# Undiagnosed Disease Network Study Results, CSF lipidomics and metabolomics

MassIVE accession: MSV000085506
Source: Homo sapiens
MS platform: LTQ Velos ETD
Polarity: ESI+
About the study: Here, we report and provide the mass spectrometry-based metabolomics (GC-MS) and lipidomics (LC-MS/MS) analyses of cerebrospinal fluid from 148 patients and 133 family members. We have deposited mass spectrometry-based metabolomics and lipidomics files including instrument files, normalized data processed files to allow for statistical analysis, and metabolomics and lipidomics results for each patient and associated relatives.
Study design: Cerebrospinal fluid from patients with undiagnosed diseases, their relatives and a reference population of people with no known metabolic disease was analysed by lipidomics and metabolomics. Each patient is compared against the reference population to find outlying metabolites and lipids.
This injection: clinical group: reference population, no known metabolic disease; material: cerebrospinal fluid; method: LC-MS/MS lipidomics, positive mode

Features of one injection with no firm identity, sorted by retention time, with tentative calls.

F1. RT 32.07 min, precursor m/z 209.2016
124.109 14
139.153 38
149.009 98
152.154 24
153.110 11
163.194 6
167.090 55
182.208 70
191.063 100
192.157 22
Best ion formula, uncertain: C13H25N2+. A better scan would help confirm this. Some main peaks are unassigned, so the spectrum may be mixed.

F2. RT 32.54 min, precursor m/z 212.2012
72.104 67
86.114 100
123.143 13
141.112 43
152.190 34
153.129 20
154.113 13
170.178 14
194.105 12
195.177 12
Best ion formula, uncertain: C13H26NO+. Some main peaks are unassigned, so the spectrum may be mixed.

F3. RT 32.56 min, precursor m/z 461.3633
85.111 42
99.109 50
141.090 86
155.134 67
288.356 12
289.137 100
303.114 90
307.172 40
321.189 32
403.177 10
Best ion formula, uncertain: C29H49O4+. A better scan would help confirm this. Some main peaks are unassigned, so the spectrum may be mixed.

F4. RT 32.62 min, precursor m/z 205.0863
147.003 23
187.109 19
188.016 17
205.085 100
The ion is C12H13O3+. A better scan would help confirm this.

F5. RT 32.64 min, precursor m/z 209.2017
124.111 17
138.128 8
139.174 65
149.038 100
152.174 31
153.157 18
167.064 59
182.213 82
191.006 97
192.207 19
Likely siloxane background ion. A better scan would help confirm this. Confidence 0.93.

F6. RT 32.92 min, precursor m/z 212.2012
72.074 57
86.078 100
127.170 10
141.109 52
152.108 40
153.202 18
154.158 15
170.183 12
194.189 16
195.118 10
Best ion formula, uncertain: C13H26NO+. Some main peaks are unassigned, so the spectrum may be mixed.

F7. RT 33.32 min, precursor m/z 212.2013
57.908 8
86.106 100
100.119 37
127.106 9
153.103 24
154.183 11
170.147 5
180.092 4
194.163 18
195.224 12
Best ion formula, uncertain: C13H26NO+. Some main peaks are unassigned, so the spectrum may be mixed.

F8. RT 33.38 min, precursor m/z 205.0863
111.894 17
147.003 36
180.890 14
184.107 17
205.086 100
Best ion formula, uncertain: C12H13O3+.

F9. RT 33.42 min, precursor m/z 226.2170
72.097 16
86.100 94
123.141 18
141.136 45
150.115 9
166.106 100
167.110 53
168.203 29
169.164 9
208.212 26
Best ion formula, uncertain: C14H28NO+. A better scan would help confirm this. Some main peaks are unassigned, so the spectrum may be mixed.

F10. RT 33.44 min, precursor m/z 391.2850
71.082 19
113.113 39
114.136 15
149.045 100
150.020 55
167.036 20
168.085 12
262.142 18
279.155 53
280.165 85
Best ion formula, uncertain: C24H39O4+. Some main peaks are unassigned, so the spectrum may be mixed.

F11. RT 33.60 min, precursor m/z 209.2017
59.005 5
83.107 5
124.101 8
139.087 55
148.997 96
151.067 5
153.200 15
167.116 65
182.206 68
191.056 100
Best ion formula, uncertain: C13H25N2+. A better scan would help confirm this. Some main peaks are unassigned, so the spectrum may be mixed.

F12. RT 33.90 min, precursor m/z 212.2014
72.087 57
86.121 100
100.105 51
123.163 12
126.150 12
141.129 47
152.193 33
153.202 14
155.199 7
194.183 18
The ion is C13H26NO+. A better scan would help confirm this. Some main peaks are unassigned, so the spectrum may be mixed.

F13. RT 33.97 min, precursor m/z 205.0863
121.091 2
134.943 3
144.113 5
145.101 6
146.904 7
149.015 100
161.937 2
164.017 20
Best ion formula, uncertain: C12H13O3+. Some main peaks are unassigned, so the spectrum may be mixed.
